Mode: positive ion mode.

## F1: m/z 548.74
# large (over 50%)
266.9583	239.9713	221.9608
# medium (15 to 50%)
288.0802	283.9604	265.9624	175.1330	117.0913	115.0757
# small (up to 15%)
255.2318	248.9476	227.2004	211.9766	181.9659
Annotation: Fragments with one fitting formula: 117.0913 C6H13O2+, 115.0757 C6H11O2+. Formula: undetermined. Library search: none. tR 2745 s.

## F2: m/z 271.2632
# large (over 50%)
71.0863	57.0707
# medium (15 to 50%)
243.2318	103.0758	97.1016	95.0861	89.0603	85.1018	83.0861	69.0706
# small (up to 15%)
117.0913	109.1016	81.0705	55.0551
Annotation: Fragments with one fitting formula: 117.0913 C6H13O2+, 103.0758 C5H11O2+, 97.1016 C7H13+, 89.0603 C4H9O2+, 85.1018 C6H13+, 83.0861 C6H11+, 71.0863 C5H11+, 69.0706 C5H9+. Possible markers: 89.0603 (polyethylene glycol unit). Formula: undetermined. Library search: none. tR 2747 s.

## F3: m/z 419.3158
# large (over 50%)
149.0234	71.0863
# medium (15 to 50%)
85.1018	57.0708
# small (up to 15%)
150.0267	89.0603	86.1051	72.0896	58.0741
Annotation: Fragments with one fitting formula: 85.1018 C6H13+, 71.0863 C5H11+. Formula: undetermined. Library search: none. tR 2749 s.

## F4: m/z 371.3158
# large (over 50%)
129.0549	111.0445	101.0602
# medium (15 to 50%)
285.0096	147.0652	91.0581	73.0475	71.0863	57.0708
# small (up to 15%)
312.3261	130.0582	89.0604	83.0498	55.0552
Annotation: Fragments with one fitting formula: 129.0549 C6H9O3+, 111.0445 C6H7O2+, 101.0602 C5H9O2+, 89.0604 C4H9O2+, 83.0498 C5H7O+, 71.0863 C5H11+. Formula: undetermined. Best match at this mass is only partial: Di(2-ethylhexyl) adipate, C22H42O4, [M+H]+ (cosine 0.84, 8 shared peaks). tR 2749 s.

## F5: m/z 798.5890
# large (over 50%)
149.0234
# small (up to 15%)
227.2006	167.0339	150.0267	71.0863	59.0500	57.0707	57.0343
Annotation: Fragments with one fitting formula: 71.0863 C5H11+, 59.0500 C3H7O+. Formula: undetermined. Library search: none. tR 2750 s.

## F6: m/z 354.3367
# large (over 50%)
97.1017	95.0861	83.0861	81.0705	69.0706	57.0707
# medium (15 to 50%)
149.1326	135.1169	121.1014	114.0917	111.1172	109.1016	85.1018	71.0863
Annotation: Fragments with one fitting formula: 111.1172 C8H15+, 109.1016 C8H13+, 97.1017 C7H13+, 95.0861 C7H11+, 83.0861 C6H11+, 81.0705 C6H9+, 71.0863 C5H11+, 69.0706 C5H9+. Formula: undetermined. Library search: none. tR 2751 s.

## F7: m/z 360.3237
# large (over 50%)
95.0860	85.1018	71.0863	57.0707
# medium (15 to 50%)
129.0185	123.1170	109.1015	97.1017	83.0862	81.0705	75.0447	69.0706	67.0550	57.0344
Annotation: Fragments with one fitting formula: 109.1015 C8H13+, 97.1017 C7H13+, 95.0860 C7H11+, 85.1018 C6H13+, 83.0862 C6H11+, 81.0705 C6H9+, 71.0863 C5H11+, 69.0706 C5H9+. Formula: undetermined. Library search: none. tR 2752 s.

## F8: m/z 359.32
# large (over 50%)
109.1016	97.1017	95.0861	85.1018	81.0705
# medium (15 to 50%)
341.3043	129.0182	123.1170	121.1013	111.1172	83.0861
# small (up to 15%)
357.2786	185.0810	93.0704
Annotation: Fragments with one fitting formula: 123.1170 C9H15+, 111.1172 C8H15+, 109.1016 C8H13+, 97.1017 C7H13+, 95.0861 C7H11+, 85.1018 C6H13+, 83.0861 C6H11+, 81.0705 C6H9+. Formula: undetermined. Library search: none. tR 2752 s.

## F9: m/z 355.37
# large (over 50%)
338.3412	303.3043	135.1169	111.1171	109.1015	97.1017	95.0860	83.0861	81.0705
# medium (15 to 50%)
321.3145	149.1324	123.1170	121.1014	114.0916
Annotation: Fragments with one fitting formula: 123.1170 C9H15+, 121.1014 C9H13+, 111.1171 C8H15+, 109.1015 C8H13+, 97.1017 C7H13+, 95.0860 C7H11+, 83.0861 C6H11+, 81.0705 C6H9+. Formula: undetermined. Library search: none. tR 2752 s.

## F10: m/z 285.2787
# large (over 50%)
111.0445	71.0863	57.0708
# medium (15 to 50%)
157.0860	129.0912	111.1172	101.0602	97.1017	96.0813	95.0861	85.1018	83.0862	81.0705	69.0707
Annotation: Fragments with one fitting formula: 129.0912 C7H13O2+, 101.0602 C5H9O2+, 97.1017 C7H13+, 85.1018 C6H13+, 83.0862 C6H11+, 81.0705 C6H9+, 71.0863 C5H11+, 69.0707 C5H9+. Formula: undetermined. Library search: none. tR 2754 s.

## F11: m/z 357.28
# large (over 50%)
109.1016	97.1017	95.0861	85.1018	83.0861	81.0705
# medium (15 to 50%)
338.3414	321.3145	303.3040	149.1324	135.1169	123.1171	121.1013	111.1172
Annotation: Fragments with one fitting formula: 121.1013 C9H13+, 111.1172 C8H15+, 109.1016 C8H13+, 97.1017 C7H13+, 95.0861 C7H11+, 85.1018 C6H13+, 83.0861 C6H11+, 81.0705 C6H9+. Formula: undetermined. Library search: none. tR 2754 s.

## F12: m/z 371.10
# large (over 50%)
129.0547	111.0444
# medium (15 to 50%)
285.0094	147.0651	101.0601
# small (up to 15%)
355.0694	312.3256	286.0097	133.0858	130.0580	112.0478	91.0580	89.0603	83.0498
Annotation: Fragments with one fitting formula: 111.0444 C6H7O2+, 101.0601 C5H9O2+. Formula: undetermined. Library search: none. tR 2754 s.

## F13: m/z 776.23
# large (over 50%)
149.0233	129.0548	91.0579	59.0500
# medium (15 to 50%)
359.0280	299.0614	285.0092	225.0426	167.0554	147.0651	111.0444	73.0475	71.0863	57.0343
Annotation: Reads as siloxane background ion. This scan alone may not settle the call. tR 2755 s.

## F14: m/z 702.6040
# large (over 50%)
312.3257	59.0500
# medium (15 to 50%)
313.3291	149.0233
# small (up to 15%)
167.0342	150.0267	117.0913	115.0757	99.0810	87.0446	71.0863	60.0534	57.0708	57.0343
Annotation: Fragments with one fitting formula: 117.0913 C6H13O2+, 115.0757 C6H11O2+, 87.0446 C4H7O2+, 71.0863 C5H11+, 59.0500 C3H7O+. Formula: undetermined. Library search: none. tR 2756 s.

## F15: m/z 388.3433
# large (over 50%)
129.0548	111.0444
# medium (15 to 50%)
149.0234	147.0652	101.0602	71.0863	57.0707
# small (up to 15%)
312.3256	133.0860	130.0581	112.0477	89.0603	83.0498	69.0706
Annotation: Fragments with one fitting formula: 129.0548 C6H9O3+, 111.0444 C6H7O2+, 101.0602 C5H9O2+, 89.0603 C4H9O2+, 71.0863 C5H11+, 69.0706 C5H9+, 57.0707 C4H9+. Formula: undetermined. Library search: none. tR 2757 s.

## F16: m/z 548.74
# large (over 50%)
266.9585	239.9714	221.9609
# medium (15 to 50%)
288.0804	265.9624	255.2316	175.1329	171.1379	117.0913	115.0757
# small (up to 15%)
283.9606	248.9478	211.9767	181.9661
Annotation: Fragments with one fitting formula: 117.0913 C6H13O2+, 115.0757 C6H11O2+. Formula: undetermined. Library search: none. tR 2758 s.

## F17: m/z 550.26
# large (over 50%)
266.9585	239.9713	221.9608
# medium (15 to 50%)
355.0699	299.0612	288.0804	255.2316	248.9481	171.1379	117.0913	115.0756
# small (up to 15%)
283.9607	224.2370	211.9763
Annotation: Fragments with one fitting formula: 117.0913 C6H13O2+, 115.0756 C6H11O2+. Formula: undetermined. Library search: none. tR 2758 s.

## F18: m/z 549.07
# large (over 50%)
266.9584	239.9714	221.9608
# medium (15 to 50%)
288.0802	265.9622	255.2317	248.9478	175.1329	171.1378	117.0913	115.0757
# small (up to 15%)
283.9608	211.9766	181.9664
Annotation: Fragments with one fitting formula: 117.0913 C6H13O2+, 115.0757 C6H11O2+. Formula: undetermined. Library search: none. tR 2760 s.

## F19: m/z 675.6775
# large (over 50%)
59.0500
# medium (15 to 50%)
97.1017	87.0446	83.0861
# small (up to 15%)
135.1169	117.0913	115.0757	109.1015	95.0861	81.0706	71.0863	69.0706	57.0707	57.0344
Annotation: Fragments with one fitting formula: 117.0913 C6H13O2+, 97.1017 C7H13+, 95.0861 C7H11+, 87.0446 C4H7O2+, 83.0861 C6H11+, 81.0706 C6H9+, 69.0706 C5H9+, 59.0500 C3H7O+. Formula: undetermined. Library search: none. tR 2761 s.

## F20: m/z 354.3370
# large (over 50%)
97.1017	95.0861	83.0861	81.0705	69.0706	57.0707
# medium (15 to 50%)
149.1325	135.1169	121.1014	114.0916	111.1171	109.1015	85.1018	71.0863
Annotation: Fragments with one fitting formula: 111.1171 C8H15+, 109.1015 C8H13+, 97.1017 C7H13+, 95.0861 C7H11+, 83.0861 C6H11+, 81.0705 C6H9+, 71.0863 C5H11+, 69.0706 C5H9+. Formula: undetermined. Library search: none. tR 2762 s.

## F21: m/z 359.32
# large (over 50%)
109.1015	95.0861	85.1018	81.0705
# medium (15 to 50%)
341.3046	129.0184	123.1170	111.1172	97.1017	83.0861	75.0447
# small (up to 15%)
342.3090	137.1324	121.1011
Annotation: Fragments with one fitting formula: 123.1170 C9H15+, 111.1172 C8H15+, 109.1015 C8H13+, 97.1017 C7H13+, 95.0861 C7H11+, 85.1018 C6H13+, 83.0861 C6H11+, 81.0705 C6H9+. Formula: undetermined. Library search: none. tR 2763 s.

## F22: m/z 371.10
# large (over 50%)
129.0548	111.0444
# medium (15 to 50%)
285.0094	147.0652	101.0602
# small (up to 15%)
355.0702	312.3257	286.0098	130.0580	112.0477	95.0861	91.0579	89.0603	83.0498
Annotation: Fragments with one fitting formula: 111.0444 C6H7O2+, 101.0602 C5H9O2+. Formula: undetermined. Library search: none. tR 2765 s.

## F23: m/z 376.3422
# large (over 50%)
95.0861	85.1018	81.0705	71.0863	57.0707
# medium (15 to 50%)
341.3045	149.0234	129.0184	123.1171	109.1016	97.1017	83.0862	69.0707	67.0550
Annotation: Fragments with one fitting formula: 109.1016 C8H13+, 97.1017 C7H13+, 95.0861 C7H11+, 85.1018 C6H13+, 83.0862 C6H11+, 81.0705 C6H9+, 71.0863 C5H11+, 67.0550 C5H7+. Formula: undetermined. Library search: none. tR 2767 s.

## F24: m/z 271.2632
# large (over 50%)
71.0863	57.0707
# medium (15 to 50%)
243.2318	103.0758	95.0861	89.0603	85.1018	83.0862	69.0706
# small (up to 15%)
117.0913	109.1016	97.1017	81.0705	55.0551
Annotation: Fragments with one fitting formula: 117.0913 C6H13O2+, 103.0758 C5H11O2+, 97.1017 C7H13+, 89.0603 C4H9O2+, 85.1018 C6H13+, 83.0862 C6H11+, 71.0863 C5H11+, 69.0706 C5H9+. Possible markers: 89.0603 (polyethylene glycol unit). Formula: undetermined. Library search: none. tR 2768 s.

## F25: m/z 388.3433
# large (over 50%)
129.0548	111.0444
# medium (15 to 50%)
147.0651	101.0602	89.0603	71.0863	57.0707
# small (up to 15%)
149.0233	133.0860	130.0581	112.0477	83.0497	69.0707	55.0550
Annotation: Fragments with one fitting formula: 129.0548 C6H9O3+, 111.0444 C6H7O2+, 101.0602 C5H9O2+, 89.0603 C4H9O2+, 71.0863 C5H11+. Possible markers: 89.0603 (polyethylene glycol unit). Formula: undetermined. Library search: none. tR 2768 s.

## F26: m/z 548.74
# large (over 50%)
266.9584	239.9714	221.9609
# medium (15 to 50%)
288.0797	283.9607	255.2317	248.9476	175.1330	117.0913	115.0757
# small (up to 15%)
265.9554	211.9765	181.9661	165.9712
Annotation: Fragments with one fitting formula: 117.0913 C6H13O2+, 115.0757 C6H11O2+. Formula: undetermined. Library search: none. tR 2770 s.

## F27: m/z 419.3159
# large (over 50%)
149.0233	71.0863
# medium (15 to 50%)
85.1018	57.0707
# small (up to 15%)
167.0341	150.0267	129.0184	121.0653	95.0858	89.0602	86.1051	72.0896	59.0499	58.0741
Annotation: Fragments with one fitting formula: 85.1018 C6H13+, 71.0863 C5H11+. Formula: undetermined. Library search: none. tR 2770 s.

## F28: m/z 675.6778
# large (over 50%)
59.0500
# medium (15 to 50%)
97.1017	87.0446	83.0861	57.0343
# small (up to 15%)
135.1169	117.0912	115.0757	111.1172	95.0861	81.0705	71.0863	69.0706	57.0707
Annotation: Fragments with one fitting formula: 117.0912 C6H13O2+, 97.1017 C7H13+, 95.0861 C7H11+, 87.0446 C4H7O2+, 83.0861 C6H11+, 81.0705 C6H9+, 69.0706 C5H9+, 59.0500 C3H7O+. Formula: undetermined. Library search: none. tR 2771 s.

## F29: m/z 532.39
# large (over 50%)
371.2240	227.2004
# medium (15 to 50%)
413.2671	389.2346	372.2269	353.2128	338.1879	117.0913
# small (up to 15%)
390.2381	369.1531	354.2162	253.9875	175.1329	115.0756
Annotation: Fragments with one fitting formula: 117.0913 C6H13O2+, 115.0756 C6H11O2+. Formula: undetermined. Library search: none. tR 2772 s.

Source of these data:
Source: Theonella swinhoei
Mass spectrometer: Q Exactive
This injection: material: whole sponge; strain: yellow chemotype
Study: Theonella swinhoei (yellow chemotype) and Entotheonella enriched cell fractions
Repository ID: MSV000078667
